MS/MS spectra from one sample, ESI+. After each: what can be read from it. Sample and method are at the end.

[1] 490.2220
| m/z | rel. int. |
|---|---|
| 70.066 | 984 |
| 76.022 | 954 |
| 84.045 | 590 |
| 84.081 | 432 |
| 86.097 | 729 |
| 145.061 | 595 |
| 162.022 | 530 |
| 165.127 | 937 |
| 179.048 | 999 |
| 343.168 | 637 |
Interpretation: Small ions: 145.061 C5H9N2O3+, 86.097 C5H12N+, 84.081 C5H10N+, 84.045 C4H6NO+, 70.066 C4H8N+. Often a marker: 84.081 (lysine or pipecolate immonium), 84.045 (glutamate or glutamine fragment), 70.066 (proline immonium); isomers are possible. Observed at 145 s.

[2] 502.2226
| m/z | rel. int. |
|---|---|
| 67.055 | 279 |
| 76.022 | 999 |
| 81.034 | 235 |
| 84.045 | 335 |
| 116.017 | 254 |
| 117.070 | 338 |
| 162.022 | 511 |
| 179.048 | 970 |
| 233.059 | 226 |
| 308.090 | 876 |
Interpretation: Tentative composition C22H36N3O8S+. Confidence 0.64. Observed at 145 s.
Peak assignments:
- 67.055: C5H7+
- 76.022: C2H6NS+
- 81.034: C5H5O+
- 84.045: C4H6NO+
- 116.017: C4H6NOS+
- 117.070: C9H9+
- 162.022: C5H8NO3S+
- 179.048: C5H11N2O3S+
- 233.059: C8H13N2O4S+
- 308.090: C10H18N3O6S+ (C12H18O2 lost)

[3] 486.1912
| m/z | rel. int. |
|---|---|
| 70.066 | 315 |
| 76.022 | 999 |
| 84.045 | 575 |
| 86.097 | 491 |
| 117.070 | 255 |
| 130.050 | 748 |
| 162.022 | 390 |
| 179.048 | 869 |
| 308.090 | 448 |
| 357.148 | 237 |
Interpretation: Tentative composition C21H32N3O8S+. Class: Carboxylic acids and derivatives. Confidence 0.54. Observed at 145 s.
Peak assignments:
- 70.066: C4H8N+
- 76.022: C2H6NS+
- 84.045: C4H6NO+
- 86.097: C5H12N+
- 117.070: C9H9+
- 130.050: C5H8NO3+
- 162.022: C5H8NO3S+
- 179.048: C5H11N2O3S+
- 357.148: C16H25N2O5S+ (C5H7NO3 lost)

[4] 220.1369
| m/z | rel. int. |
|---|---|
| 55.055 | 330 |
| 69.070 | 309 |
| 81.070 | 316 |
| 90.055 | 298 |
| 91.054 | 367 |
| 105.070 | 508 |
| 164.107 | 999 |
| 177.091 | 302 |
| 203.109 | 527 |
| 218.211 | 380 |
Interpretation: Tentative composition C10H22NO2S+. The call may need more than this one scan. Confidence 0.80. Observed at 145 s.
Peak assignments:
- 55.055: C4H7+ (C6H15NO2S lost)
- 69.070: C5H9+ (C5H13NO2S lost)
- 81.070: C6H9+ (C4H13NO2S lost)
- 90.055: C3H8NO2+ (C7H14S lost)
- 91.054: C7H7+ (C3H15NO2S lost)
- 105.070: C8H9+ (C2H13NO2S lost)
- 203.109: C10H19O2S+ (NH3 lost)

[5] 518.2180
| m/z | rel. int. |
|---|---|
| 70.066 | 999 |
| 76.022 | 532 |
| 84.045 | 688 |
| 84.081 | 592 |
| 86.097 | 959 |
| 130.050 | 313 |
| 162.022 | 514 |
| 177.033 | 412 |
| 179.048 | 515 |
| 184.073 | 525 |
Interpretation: Small ions: 130.050 C5H8NO3+, 86.097 C5H12N+, 84.081 C5H10N+, 84.045 C4H6NO+, 70.066 C4H8N+. Often a marker: 84.081 (lysine or pipecolate immonium), 84.045 (glutamate or glutamine fragment), 70.066 (proline immonium); isomers are possible. Observed at 146 s.

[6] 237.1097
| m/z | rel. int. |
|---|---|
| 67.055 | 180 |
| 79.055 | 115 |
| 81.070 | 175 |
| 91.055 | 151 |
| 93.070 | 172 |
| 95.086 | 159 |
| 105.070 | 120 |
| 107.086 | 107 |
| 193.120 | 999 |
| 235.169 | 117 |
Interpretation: Tentative composition C11H18NaO4+. Another ion of the same compound would help confirm this. Confidence 0.89. Observed at 147 s.
Peak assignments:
- 67.055: C5H7+ (C6H11NaO4 lost)
- 79.055: C6H7+ (C5H11NaO4 lost)
- 81.070: C6H9+ (C5H9NaO4 lost)
- 91.055: C7H7+ (C4H11NaO4 lost)
- 93.070: C7H9+ (C4H9NaO4 lost)
- 95.086: C7H11+ (C4H7NaO4 lost)
- 105.070: C8H9+ (C3H9NaO4 lost)
- 107.086: C8H11+ (C3H7NaO4 lost)
- 193.120: C10H18NaO2+ (CO2 lost)

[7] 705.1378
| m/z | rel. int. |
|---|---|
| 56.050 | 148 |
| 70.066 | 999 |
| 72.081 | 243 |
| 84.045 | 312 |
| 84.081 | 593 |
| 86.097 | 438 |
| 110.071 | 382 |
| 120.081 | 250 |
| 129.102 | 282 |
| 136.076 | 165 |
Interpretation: Small ions: 120.081 C8H10N+, 86.097 C5H12N+, 84.081 C5H10N+, 84.045 C4H6NO+, 72.081 C4H10N+, 70.066 C4H8N+, 56.050 C3H6N+. Often a marker: 120.081 (phenylalanine immonium), 86.097 (leucine or isoleucine immonium), 84.081 (lysine or pipecolate immonium); isomers are possible. Observed at 147 s.

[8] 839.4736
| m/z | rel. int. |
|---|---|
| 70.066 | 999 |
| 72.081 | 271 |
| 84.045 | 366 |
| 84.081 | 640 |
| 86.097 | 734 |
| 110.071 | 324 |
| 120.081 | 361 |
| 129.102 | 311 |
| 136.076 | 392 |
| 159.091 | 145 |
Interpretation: Small ions: 159.091 C10H11N2+, 120.081 C8H10N+, 86.097 C5H12N+, 84.081 C5H10N+, 84.045 C4H6NO+, 72.081 C4H10N+, 70.066 C4H8N+. Often a marker: 120.081 (phenylalanine immonium), 86.097 (leucine or isoleucine immonium), 84.081 (lysine or pipecolate immonium); isomers are possible. Observed at 149 s.

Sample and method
Species: Mus musculus
MS platform: Q Exactive Plus
Method: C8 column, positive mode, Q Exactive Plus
Treatment: uninfected, no treatment
Health: healthy
Time: 17 days after infection
Strain: C3H/HeJ
Material: liver
Project: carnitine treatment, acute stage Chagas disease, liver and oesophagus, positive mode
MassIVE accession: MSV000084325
